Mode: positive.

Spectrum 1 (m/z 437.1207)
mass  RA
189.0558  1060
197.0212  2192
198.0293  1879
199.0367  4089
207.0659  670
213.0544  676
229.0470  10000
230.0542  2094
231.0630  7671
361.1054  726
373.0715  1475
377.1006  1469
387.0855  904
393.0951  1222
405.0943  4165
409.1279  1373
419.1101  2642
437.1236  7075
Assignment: Ion C22H22NaO8+, likely [M+Na]+ of C22H22O8; structure open. (p = 0.90). It comes off at 265 s.
Annotated peaks: 437.1236 precursor | 419.1101 C22H20NaO7+ | 409.1279 C21H22NaO7+ | 405.0943 C21H18NaO7+ | 393.0951 C20H18NaO7+ | 377.1006 C20H18NaO6+ | 361.1054 C20H18NaO5+ | 231.0630 C11H12NaO4+ | 229.0470 C11H10NaO4+ | 213.0544 C13H9O3+ | 207.0659 C11H11O4+ | 199.0367 C10H8NaO3+ | 198.0293 C10H7NaO3+• | 197.0212 C10H6NaO3+ | 189.0558 C11H9O3+

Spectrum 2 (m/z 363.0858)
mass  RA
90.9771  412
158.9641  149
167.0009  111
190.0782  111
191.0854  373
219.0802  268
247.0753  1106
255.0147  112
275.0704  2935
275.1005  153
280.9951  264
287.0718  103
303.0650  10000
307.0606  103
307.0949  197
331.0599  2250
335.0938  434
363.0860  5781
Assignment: Tentative composition C21H15O6+. (p = 0.81). It comes off at 275 s.
Annotated peaks: 363.0860 precursor | 331.0599 C20H11O5+ | 303.0650 C19H11O4+ | 275.0704 C18H11O3+ | 247.0753 C17H11O2+

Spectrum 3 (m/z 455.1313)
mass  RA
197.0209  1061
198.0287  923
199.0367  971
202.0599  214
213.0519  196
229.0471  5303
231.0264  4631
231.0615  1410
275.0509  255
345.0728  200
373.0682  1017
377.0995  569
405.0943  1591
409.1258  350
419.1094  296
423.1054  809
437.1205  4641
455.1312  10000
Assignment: Tentative composition C22H24NaO9+. (p = 0.66). It comes off at 269 s.
Annotated peaks: 455.1312 precursor | 437.1205 C22H22NaO8+ | 423.1054 C21H20NaO8+ | 409.1258 C21H22NaO7+ | 377.0995 C20H18NaO6+ | 231.0264 C10H8NaO5+ | 229.0471 C11H10NaO4+ | 199.0367 C10H8NaO3+ | 198.0287 C10H7NaO3+• | 197.0209 C10H6NaO3+

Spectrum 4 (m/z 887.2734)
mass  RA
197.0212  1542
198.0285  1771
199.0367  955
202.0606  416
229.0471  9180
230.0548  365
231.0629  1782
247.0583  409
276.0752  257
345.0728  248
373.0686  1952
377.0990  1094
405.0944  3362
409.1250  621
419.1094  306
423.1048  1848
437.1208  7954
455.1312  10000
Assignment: Tentative composition C44H48NaO18+. (p = 0.70). It comes off at 251 s.
Annotated peaks: 455.1312 C22H24NaO9+ | 437.1208 C22H22NaO8+ | 423.1048 C21H20NaO8+ | 405.0944 C21H18NaO7+ | 373.0686 C20H14NaO6+ | 247.0583 C11H12NaO5+ | 231.0629 C11H12NaO4+ | 229.0471 C11H10NaO4+ | 199.0367 C10H8NaO3+ | 198.0285 C10H7NaO3+• | 197.0212 C10H6NaO3+

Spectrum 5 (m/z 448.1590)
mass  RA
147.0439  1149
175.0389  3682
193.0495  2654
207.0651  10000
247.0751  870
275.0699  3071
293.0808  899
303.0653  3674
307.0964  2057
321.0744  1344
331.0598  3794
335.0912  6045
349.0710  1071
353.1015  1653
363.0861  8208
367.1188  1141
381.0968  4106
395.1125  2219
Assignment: Not annotated. It comes off at 254 s.

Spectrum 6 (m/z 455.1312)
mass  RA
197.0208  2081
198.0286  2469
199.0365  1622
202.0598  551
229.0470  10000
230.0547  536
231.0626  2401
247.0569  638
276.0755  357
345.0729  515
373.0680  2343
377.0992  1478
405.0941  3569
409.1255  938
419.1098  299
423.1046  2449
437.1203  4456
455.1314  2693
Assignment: Tentative composition C22H24NaO9+. (p = 0.66). It comes off at 252 s.
Annotated peaks: 455.1314 precursor | 437.1203 C22H22NaO8+ | 423.1046 C21H20NaO8+ | 409.1255 C21H22NaO7+ | 377.0992 C20H18NaO6+ | 231.0626 C11H12NaO4+ | 229.0470 C11H10NaO4+ | 199.0365 C10H8NaO3+ | 198.0286 C10H7NaO3+• | 197.0208 C10H6NaO3+

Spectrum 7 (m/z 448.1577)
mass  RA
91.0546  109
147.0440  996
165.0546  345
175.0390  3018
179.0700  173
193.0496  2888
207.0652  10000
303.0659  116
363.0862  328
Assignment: Tentative formulas, best first: C20H27NNaO9+ (score 0.51, explains 91%); C26H26NO4S+ (score 0.47, explains 94%). The first would be C20H27NO9 as [M+Na]+. If C20H27NNaO9+: main product ions: 207.0652 C11H11O4+, 193.0496 C10H9O4+, 175.0390 C10H7O3+, 147.0440 C9H7O2+. It comes off at 271 s.

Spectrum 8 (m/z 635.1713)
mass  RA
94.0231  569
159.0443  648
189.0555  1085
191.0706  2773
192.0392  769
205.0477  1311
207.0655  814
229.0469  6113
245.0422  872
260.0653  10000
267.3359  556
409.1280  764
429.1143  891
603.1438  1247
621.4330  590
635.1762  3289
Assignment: Tentative composition C31H32NaO13+. (p = 0.66). It comes off at 271 s.
Annotated peaks: 635.1762 precursor | 429.1143 C29H17O4+ | 409.1280 C23H21O7+ | 260.0653 C12H13NaO5+• | 245.0422 C11H10NaO5+ | 229.0469 C11H10NaO4+ | 207.0655 C11H11O4+ | 205.0477 C9H10NaO4+ | 191.0706 C11H11O3+ | 189.0555 C11H9O3+ | 159.0443 C10H7O2+

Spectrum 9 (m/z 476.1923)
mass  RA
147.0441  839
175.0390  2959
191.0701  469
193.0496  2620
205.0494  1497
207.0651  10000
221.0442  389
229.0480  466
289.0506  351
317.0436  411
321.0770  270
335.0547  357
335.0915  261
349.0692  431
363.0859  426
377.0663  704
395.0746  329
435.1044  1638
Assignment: Unknown. It comes off at 273 s.

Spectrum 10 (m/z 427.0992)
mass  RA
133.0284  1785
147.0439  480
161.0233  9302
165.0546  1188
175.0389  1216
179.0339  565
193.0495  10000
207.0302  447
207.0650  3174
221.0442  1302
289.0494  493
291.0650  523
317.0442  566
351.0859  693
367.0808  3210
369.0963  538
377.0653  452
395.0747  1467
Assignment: Neutral losses: CH4O to 395.0747. Tentative formulas, best first: C20H20NaO9+ (score 0.29, explains 94%). It comes off at 273 s.

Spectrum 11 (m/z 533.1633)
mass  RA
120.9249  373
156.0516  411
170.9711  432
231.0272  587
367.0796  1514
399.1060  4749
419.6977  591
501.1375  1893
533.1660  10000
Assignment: Tentative composition C24H30NaO12+. This scan alone may not settle the call. (p = 0.78). It comes off at 248 s.
Annotated peaks: 533.1660 precursor | 501.1375 C23H26NaO11+ | 399.1060 C19H20NaO8+ | 367.0796 C18H16NaO7+ | 231.0272 C10H8NaO5+

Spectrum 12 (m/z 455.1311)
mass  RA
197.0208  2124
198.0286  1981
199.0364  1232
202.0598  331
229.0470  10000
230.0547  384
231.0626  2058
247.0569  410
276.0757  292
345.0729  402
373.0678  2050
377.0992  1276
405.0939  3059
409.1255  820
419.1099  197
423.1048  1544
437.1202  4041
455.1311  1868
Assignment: Tentative composition C22H24NaO9+. (p = 0.66). It comes off at 258 s.
Annotated peaks: 455.1311 precursor | 437.1202 C22H22NaO8+ | 423.1048 C21H20NaO8+ | 409.1255 C21H22NaO7+ | 377.0992 C20H18NaO6+ | 231.0626 C11H12NaO4+ | 229.0470 C11H10NaO4+ | 199.0364 C10H8NaO3+ | 198.0286 C10H7NaO3+• | 197.0208 C10H6NaO3+

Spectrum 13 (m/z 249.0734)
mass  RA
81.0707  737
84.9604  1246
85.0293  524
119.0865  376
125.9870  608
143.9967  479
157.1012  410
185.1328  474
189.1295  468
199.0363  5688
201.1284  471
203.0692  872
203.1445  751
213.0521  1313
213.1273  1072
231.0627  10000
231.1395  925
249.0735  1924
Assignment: Tentatively Genipin, COC(=O)C1=COC(O)C2C(CO)=CCC12 (C11H14O5, [M+Na]+). Likely class: Prenol lipids. (p = 0.56). It comes off at 253 s.
Structure candidates for C11H14O5 [M+Na]+, most likely first: Genipin, COC(=O)C1=COC(O)C2C(CO)=CCC12 (56%) | COC(=O)C1=C2CCC(C)=C2C(O)OC1O (7%) | something else (37%)
Annotated peaks: 249.0735 precursor | 231.0627 C11H12NaO4+ | 203.0692 C10H12NaO3+ | 85.0293 C4H5O2+ | 81.0707 C6H9+

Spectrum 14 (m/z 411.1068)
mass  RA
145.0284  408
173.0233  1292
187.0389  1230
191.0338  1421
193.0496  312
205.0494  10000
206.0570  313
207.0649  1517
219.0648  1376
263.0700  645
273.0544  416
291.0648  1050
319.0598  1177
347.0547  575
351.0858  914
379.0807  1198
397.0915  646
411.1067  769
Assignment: Tentative composition C22H19O8+. (p = 0.52). It comes off at 255 s.
Annotated peaks: 411.1067 precursor | 397.0915 C21H17O8+ | 347.0547 C20H11O6+ | 319.0598 C19H11O5+ | 291.0648 C18H11O4+ | 263.0700 C17H11O3+ | 219.0648 C12H11O4+ | 207.0649 C11H11O4+ | 205.0494 C11H9O4+ | 191.0338 C10H7O4+ | 187.0389 C11H7O3+ | 145.0284 C9H5O2+

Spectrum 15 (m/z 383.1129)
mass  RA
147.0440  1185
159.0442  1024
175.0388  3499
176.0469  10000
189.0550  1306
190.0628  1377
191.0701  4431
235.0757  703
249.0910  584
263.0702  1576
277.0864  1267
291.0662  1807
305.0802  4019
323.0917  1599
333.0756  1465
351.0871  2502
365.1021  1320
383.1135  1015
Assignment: Ion C21H19O7+, likely [M+H]+ of C21H18O7; structure open. (p = 0.72). It comes off at 246 s.
Annotated peaks: 383.1135 precursor | 365.1021 C21H17O6+ | 351.0871 C20H15O6+ | 333.0756 C20H13O5+ | 323.0917 C19H15O5+ | 291.0662 C18H11O4+ | 277.0864 C18H13O3+ | 263.0702 C17H11O3+ | 249.0910 C17H13O2+ | 235.0757 C16H11O2+ | 191.0701 C11H11O3+ | 190.0628 C11H10O3+• | 189.0550 C11H9O3+ | 176.0469 C10H8O3+• | 175.0388 C10H7O3+ | 159.0442 C10H7O2+ | 147.0440 C9H7O2+

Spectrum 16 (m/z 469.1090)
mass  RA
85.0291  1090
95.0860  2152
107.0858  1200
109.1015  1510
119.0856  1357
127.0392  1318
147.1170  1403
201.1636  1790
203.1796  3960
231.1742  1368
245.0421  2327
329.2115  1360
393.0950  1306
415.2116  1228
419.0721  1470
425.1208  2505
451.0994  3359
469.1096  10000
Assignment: Ion C22H22NaO10+, likely [M+Na]+ of C22H22O10; structure open. This ion alone may not settle the call. (p = 0.81). It comes off at 243 s.
Annotated peaks: 469.1096 precursor | 451.0994 C22H20NaO9+ | 425.1208 C21H22NaO8+ | 393.0950 C20H18NaO7+ | 245.0421 C11H10NaO5+ | 147.1170 C11H15+ | 127.0392 C6H7O3+ | 119.0856 C9H11+ | 109.1015 C8H13+ | 107.0858 C8H11+ | 95.0860 C7H11+ | 85.0291 C4H5O2+

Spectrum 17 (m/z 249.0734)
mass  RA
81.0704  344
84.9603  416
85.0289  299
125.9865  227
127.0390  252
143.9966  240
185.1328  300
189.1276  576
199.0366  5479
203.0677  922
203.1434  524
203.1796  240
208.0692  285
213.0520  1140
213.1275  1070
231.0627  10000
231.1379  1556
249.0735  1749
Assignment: Tentatively Genipin, COC(=O)C1=COC(O)C2C(CO)=CCC12 (C11H14O5, [M+Na]+). Likely class: Prenol lipids. (p = 0.57). It comes off at 248 s.
Structure candidates for C11H14O5 [M+Na]+, most likely first: Genipin, COC(=O)C1=COC(O)C2C(CO)=CCC12 (57%) | COC(=O)C1=C2CCC(C)=C2C(O)OC1O (7%) | something else (36%)
Annotated peaks: 249.0735 precursor | 231.0627 C11H12NaO4+ | 203.0677 C10H12NaO3+

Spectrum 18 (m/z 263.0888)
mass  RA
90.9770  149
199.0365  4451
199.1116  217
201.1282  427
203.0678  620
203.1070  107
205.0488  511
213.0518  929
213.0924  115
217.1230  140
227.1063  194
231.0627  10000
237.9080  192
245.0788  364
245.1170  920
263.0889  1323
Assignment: Neutral losses: CH4O to 231.0627. Tentative formulas, best first: C12H16NaO5+ (score 0.09, explains 52%). It comes off at 257 s.

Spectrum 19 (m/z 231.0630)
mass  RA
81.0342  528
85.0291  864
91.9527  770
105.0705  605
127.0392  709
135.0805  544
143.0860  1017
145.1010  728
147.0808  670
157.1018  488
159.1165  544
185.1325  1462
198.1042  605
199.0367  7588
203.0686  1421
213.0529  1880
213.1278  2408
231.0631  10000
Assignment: Tentative composition C11H12NaO4+. (p = 0.67). It comes off at 247 s.
Annotated peaks: 231.0631 precursor | 213.0529 C11H10NaO3+ | 203.0686 C10H12NaO3+ | 199.0367 C10H8NaO3+ | 147.0808 C10H11O+ | 135.0805 C9H11O+ | 127.0392 C6H7O3+ | 105.0705 C8H9+ | 85.0291 C4H5O2+ | 81.0342 C5H5O+

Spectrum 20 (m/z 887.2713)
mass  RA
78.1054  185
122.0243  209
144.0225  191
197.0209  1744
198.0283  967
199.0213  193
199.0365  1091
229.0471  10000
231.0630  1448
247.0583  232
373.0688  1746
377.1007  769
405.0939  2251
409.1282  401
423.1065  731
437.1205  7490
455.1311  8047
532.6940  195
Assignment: Tentative composition C44H48NaO18+. (p = 0.70). It comes off at 263 s.
Annotated peaks: 455.1311 C22H24NaO9+ | 437.1205 C22H22NaO8+ | 423.1065 C21H20NaO8+ | 409.1282 C23H21O7+ | 377.1007 C20H18NaO6+ | 373.0688 C20H14NaO6+ | 231.0630 C11H12NaO4+ | 229.0471 C11H10NaO4+ | 199.0365 C10H8NaO3+ | 197.0209 C10H6NaO3+

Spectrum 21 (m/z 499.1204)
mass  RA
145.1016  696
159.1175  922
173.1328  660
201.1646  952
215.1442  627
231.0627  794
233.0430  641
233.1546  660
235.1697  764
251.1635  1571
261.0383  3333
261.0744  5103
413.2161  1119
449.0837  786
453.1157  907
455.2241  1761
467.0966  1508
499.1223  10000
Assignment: Ion C23H24NaO11+, likely [M+Na]+ of C23H24O11; structure open. (p = 0.86). It comes off at 244 s.
Annotated peaks: 499.1223 precursor | 467.0966 C22H20NaO10+ | 453.1157 C22H22NaO9+ | 261.0744 C12H14NaO5+ | 261.0383 C11H10NaO6+ | 233.1546 C15H21O2+ | 233.0430 C10H10NaO5+ | 231.0627 C11H12NaO4+ | 215.1442 C15H19O+ | 201.1646 C15H21+ | 173.1328 C13H17+ | 159.1175 C12H15+ | 145.1016 C11H13+

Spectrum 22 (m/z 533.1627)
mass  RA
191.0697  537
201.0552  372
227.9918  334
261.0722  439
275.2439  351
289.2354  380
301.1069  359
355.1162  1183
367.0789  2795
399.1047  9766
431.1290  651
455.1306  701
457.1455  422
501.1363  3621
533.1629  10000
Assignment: Tentative composition C24H30NaO12+. (p = 0.79). It comes off at 256 s.
Annotated peaks: 533.1629 precursor | 501.1363 C23H26NaO11+ | 399.1047 C19H20NaO8+ | 367.0789 C18H16NaO7+ | 355.1162 C18H20NaO6+ | 191.0697 C11H11O3+

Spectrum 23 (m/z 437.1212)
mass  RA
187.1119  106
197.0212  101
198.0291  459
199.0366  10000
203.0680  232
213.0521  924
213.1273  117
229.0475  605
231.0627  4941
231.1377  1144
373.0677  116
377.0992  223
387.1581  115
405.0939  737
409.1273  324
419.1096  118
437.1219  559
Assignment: Ion C22H22NaO8+, likely [M+Na]+ of C22H22O8; structure open. (p = 0.78). It comes off at 273 s.
Annotated peaks: 437.1219 precursor | 231.1377 C15H19O2+ | 231.0627 C11H12NaO4+ | 229.0475 C11H10NaO4+ | 213.0521 C11H10NaO3+ | 199.0366 C10H8NaO3+

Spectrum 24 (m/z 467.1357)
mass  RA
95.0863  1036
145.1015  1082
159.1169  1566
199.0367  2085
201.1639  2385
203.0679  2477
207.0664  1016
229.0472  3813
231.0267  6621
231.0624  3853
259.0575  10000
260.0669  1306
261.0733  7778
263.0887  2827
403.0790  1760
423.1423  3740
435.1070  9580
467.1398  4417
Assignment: Low-mass fragments fit 159.1169 C12H15+, 145.1015 C11H13+. It comes off at 267 s.

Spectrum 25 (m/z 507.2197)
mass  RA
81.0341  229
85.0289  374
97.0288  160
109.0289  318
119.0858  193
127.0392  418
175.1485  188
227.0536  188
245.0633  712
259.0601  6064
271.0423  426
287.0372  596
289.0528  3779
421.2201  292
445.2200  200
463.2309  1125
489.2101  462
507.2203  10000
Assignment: Tentative composition C24H36NaO10+. Likely class: Prenol lipids. (p = 0.80). It comes off at 249 s.
Annotated peaks: 507.2203 precursor | 489.2101 C24H34NaO9+ | 463.2309 C23H36NaO8+ | 421.2201 C21H34NaO7+ | 289.0528 C9H14NaO9+ | 287.0372 C9H12NaO9+ | 271.0423 C9H12NaO8+ | 259.0601 C14H11O5+ | 245.0633 C8H14NaO7+ | 127.0392 C6H7O3+ | 109.0289 C6H5O2+ | 85.0289 C4H5O2+

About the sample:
Sample origin: Stachytarpheta cayennensis
Mass spectrometer: Q Exactive
Sample metadata: extract: methanol-water (4:1); method: C18 reverse phase, positive mode, Q Exactive; latitude and longitude as deposited: 21.62 N, 158.01 W; material: plant
Title: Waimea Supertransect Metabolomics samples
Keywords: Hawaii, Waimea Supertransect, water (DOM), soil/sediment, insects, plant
